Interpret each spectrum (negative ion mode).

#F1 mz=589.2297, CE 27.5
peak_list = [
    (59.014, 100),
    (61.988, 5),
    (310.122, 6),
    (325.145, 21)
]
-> Peaks explained: 325.145 C20H21O4-, 59.014 C2H3O2-. Best ion formula, uncertain: C30H37O12-.

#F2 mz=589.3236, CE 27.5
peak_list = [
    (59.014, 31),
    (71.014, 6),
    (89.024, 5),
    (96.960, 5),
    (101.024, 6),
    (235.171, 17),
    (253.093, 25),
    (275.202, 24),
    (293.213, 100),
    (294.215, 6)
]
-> Assigned ions: 293.213 C18H29O3-, 59.014 C2H3O2-. A weak lead: MGMG 19:3;O, C28H48O10, [M+HCOO]-.

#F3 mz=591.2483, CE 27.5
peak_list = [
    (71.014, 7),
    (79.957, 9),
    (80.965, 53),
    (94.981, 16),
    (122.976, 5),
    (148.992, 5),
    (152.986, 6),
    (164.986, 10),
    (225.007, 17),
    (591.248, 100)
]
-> Assigned ions: 225.007 C6H9O7S-, 164.986 C4H5O5S-, 94.981 CH3O3S-, 80.965 HO3S-. C27H43O12S-; most likely C27H44O12S as [M-H]-. No structure assigned.

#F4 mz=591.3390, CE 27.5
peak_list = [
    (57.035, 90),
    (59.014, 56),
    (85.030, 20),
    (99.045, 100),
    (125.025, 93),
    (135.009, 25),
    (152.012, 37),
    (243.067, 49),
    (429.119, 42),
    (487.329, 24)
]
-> Fragments: 125.025 C6H5O3-, 99.045 C5H7O2-. Best ion formula, uncertain: C29H51O12-.

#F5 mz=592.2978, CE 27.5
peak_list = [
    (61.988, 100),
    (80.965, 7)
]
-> Formula candidates: C28H50NO8S2-, score 0.52.

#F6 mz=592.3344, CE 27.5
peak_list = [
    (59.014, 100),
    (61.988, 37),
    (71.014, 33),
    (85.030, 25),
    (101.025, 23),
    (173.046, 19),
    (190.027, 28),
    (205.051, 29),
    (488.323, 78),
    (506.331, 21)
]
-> Peaks explained: 488.323 C25H46NO8-, 59.014 C2H3O2-. Best ion formula, uncertain: C28H50NO12-.

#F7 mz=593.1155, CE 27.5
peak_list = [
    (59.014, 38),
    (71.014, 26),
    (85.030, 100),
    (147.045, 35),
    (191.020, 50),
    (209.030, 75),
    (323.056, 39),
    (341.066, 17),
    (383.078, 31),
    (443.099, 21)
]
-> Main product ions: 323.056 C18H11O6-, 209.030 C6H9O8-, 191.020 C6H7O7-, 147.045 C9H7O2-, 85.030 C4H5O2-, 59.014 C2H3O2-. Best ion formula, uncertain: C26H25O16-.

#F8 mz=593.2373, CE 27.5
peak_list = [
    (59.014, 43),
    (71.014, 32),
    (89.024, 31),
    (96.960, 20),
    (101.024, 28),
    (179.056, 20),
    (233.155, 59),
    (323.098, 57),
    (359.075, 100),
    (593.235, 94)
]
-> Peaks explained: 359.075 C12H20ClO10-, 233.155 C15H21O2-. Best ion formula, uncertain: C27H42ClO12-.

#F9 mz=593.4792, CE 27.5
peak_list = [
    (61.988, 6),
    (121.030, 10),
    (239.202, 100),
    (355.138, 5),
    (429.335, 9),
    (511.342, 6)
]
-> Formula candidates: C36H65O6-, score 0.77. Assuming C36H65O6-: assigned ions: 239.202 C15H27O2-, 121.030 C7H5O2-.

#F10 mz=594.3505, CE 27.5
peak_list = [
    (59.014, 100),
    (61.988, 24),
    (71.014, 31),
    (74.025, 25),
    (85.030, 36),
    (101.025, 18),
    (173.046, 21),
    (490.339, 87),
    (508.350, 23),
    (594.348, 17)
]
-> Neutral losses: C3H2O3 to 508.350. Formula candidates: C28H52NO12-, score 0.89. Assuming C28H52NO12-: assigned ions: 490.339 C25H48NO8-, 85.030 C4H5O2-, 59.014 C2H3O2-.

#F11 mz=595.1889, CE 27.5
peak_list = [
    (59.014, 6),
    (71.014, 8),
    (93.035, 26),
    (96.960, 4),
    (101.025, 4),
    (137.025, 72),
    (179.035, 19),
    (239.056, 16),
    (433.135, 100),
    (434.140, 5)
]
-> Neutral losses: C6H10O5 to 433.135. Peaks explained: 433.135 C18H25O12-, 239.056 C11H11O6-, 179.035 C9H7O4-, 137.025 C7H5O3-, 93.035 C6H5O-, 71.014 C3H3O2-. C24H35O17-; most likely C24H36O17 as [M-H]-. No structure assigned.

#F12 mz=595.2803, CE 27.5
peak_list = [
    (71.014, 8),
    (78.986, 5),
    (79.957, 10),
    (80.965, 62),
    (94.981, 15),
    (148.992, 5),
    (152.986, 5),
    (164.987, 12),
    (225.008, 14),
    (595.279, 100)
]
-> A weak lead: SQMG 18:2;O, C27H48O12S, [M-H]-.

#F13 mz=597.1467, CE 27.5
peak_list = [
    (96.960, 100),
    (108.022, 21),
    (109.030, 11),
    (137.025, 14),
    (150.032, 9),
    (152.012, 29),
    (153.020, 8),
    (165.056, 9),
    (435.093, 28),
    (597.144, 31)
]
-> Neutral losses: C6H10O5 to 435.093. Peaks explained: 435.093 C20H19O11-, 165.056 C9H9O3-, 153.020 C7H5O4-, 137.025 C7H5O3-, 109.030 C6H5O2-. C26H29O16-; most likely C26H30O16 as [M-H]-. No structure assigned.

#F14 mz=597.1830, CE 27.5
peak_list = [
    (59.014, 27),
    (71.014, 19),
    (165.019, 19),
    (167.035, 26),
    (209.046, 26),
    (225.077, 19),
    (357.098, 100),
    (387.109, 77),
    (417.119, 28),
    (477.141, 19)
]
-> Neutral losses: C6H12O6 to 417.119. Main product ions: 417.119 C21H21O9-, 387.109 C20H19O8-, 357.098 C19H17O7-. Tentatively Phloretin + C-Hex, C-Hex, O=C(CCc1ccc(O)cc1)c1c(O)c(C2OC(CO)C(O)C(O)C2O)c(O)c(C2OC(CO)C(O)C(O)C2O)c1O (C27H34O15, [M-H]-).
Candidates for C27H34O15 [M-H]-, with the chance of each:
  Phloretin + C-Hex, C-Hex, O=C(CCc1ccc(O)cc1)c1c(O)c(C2OC(CO)C(O)C(O)C2O)c(O)c(C2OC(CO)C(O)C(O)C2O)c1O, p=0.52
  something else, p=0.48

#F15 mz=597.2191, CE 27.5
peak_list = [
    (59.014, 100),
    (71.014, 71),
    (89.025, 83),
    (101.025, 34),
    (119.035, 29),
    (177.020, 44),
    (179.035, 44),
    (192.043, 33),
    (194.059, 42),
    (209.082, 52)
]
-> Assigned ions: 89.025 C3H5O3-, 71.014 C3H3O2-, 59.014 C2H3O2-. [M-H]- of C28H38O14; a weak lead is COc1cc(C(O)C(CO)Oc2c(OC)cc(C=CCOC3OC(CO)C(O)C(O)C3O)cc2OC)cc(OC)c1O or something close to it.

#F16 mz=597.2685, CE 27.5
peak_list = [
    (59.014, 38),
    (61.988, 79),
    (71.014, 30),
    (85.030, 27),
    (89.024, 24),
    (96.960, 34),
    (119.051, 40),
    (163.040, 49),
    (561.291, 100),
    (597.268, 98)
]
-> Neutral losses: HCl to 561.291. Fragments with one fitting formula: 85.030 C4H5O2-, 71.014 C3H3O2-, 59.014 C2H3O2-.

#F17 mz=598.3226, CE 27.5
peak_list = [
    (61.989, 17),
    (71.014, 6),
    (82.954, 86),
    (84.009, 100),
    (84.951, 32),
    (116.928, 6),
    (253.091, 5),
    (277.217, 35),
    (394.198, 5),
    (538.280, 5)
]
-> Fragments with one fitting formula: 84.009 C3H2NO2-, 71.014 C3H3O2-.

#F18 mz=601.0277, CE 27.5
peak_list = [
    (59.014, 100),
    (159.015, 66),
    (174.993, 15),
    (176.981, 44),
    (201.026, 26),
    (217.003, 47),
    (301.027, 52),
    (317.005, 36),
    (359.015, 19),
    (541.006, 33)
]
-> Neutral losses: C2H4O2 to 541.006. Fragments with one fitting formula: 59.014 C2H3O2-.

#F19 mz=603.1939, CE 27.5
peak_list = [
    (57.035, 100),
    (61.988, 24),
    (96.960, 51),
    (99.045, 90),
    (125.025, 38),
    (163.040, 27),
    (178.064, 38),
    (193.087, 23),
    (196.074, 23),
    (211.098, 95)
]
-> Assigned ions: 211.098 C11H15O4-, 125.025 C6H5O3-, 99.045 C5H7O2-, 57.035 C3H5O-. Best ion formula, uncertain: C26H35O16-.

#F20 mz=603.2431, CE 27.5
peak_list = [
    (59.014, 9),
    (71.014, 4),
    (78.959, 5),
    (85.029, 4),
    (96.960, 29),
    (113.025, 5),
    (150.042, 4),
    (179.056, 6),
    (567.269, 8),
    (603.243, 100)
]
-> Fragments with one fitting formula: 113.025 C5H5O3-, 71.014 C3H3O2-, 59.014 C2H3O2-. Often a marker: 113.025 (hexuronic acid or hexose fragment); isomers are possible.

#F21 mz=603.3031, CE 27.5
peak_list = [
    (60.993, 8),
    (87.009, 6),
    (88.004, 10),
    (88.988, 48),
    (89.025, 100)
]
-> Fragments with one fitting formula: 89.025 C3H5O3-, 87.009 C3H3O3-. Often a marker: 89.025 (lactate); isomers are possible.

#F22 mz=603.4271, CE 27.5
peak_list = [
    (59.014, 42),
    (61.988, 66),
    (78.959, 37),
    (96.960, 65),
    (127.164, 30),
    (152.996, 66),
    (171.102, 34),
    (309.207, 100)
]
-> Peaks explained: 309.207 C18H29O4-, 59.014 C2H3O2-. Best ion formula, uncertain: C36H59O7-. Much of the strong signal is not assigned to this ion.

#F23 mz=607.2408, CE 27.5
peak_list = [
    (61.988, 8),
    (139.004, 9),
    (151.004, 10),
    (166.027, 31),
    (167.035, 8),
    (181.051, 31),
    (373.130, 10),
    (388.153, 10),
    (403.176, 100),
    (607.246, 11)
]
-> Best ion formula, uncertain: C30H39O13-.

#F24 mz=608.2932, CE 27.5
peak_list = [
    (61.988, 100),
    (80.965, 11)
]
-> Formula candidates: C28H50NO9S2-, score 0.26.

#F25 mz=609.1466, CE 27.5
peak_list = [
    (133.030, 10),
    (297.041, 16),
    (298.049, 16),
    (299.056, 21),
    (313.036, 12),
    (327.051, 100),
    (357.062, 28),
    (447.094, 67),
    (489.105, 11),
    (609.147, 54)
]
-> Neutral losses: C6H10O5 to 447.094. Fragment formulas: 447.094 C21H19O11-, 357.062 C18H13O8-, 327.051 C17H11O7-, 299.056 C16H11O6-. [M-H]- of C27H30O16; a weak lead is Orientin 7-glucoside, O=c1cc(-c2ccc(O)c(O)c2)oc2c(C3OC(CO)C(O)C(O)C3O)c(OC3OC(CO)C(O)C(O)C3O)cc(O)c12 or something close to it.

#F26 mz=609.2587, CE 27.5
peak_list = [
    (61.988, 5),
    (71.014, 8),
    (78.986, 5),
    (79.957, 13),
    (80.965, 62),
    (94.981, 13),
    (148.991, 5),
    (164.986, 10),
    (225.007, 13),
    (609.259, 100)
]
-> Fragments with one fitting formula: 71.014 C3H3O2-. Formula candidates: C27H45O13S-, score 0.10.

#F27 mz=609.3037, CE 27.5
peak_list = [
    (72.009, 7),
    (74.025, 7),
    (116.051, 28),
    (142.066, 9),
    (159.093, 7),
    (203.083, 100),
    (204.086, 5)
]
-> Fragments with one fitting formula: 142.066 C10H8N-, 116.051 C8H6N-, 72.009 C2H2NO2-.

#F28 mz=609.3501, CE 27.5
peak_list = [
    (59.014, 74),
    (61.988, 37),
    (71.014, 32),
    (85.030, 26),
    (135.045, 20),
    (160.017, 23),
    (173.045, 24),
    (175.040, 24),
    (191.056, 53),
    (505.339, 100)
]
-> Fragments: 505.339 C26H49O9-, 191.056 C7H11O6-, 173.045 C7H9O5-, 85.030 C4H5O2-, 71.014 C3H3O2-, 59.014 C2H3O2-. Best ion formula, uncertain: C29H53O13-.

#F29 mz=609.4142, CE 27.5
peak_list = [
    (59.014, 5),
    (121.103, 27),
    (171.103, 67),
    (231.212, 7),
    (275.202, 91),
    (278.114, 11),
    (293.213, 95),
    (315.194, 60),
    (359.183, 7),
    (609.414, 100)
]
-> Fragments with one fitting formula: 171.103 C9H15O3-, 121.103 C9H13-, 59.014 C2H3O2-.

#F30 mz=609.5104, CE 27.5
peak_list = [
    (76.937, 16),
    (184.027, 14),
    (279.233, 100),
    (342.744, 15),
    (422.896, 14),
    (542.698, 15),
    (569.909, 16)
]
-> Best ion formula, uncertain: C37H69O6-.

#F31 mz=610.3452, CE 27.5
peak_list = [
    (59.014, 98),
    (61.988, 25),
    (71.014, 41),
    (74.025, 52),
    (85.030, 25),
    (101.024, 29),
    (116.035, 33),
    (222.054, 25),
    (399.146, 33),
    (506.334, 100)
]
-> Formula candidates: C28H52NO13-, score 0.89. Assuming C28H52NO13-: fragments: 506.334 C25H48NO9-, 59.014 C2H3O2-.

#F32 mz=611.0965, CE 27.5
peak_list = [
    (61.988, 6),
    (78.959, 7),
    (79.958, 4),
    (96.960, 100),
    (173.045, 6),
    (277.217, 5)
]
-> Likely inorganic or metal-containing ion.

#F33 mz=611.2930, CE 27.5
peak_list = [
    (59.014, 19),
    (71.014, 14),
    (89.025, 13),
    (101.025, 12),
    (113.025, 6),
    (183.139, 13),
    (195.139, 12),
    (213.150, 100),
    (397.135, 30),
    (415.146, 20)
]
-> Fragment formulas: 415.146 C15H27O13-, 397.135 C15H25O12-, 213.150 C12H21O3-, 89.025 C3H5O3-, 71.014 C3H3O2-, 59.014 C2H3O2-. Best ion formula, uncertain: C27H47O15-.

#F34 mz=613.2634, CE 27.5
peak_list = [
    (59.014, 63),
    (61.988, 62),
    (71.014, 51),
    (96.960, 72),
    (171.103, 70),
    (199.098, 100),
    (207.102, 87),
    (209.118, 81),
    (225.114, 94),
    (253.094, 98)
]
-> Fragments with one fitting formula: 171.103 C9H15O3-, 71.014 C3H3O2-, 59.014 C2H3O2-.

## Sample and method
Study organism: Phyllostachys edulis
MS platform: Q Exactive
Title: Reference metabolome of Phyllostachys edulis, several tissues, redundant spectra removed
